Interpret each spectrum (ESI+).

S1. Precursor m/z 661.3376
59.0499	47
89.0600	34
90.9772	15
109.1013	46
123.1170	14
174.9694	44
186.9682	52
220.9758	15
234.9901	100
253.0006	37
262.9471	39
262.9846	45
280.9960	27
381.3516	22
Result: Small ions: 123.1170 C9H15+, 109.1013 C8H13+, 89.0600 C4H9O2+. It comes off at 2558 s.

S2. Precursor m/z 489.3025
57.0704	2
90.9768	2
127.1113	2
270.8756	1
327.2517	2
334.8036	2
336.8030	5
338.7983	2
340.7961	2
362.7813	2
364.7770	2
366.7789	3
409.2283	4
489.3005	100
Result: Losses from the precursor: C6H10O5 to 327.2517. Small ions: 57.0704 C4H9+. It comes off at 2553 s.

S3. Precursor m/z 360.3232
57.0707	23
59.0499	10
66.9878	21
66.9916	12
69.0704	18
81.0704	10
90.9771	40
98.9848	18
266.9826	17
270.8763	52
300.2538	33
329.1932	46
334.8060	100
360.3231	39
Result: Composition C22H43NNaO+; not identified further. Another ion of the same compound would help confirm this. It comes off at 2557 s.

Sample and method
Sample origin: Bathymodiolus brooksi
MS platform: Q Exactive
Preparation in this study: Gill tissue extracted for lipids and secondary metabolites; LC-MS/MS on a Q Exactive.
Material: gill tissue
Data set: Bathymodiolus comp
Keywords: metabolomics
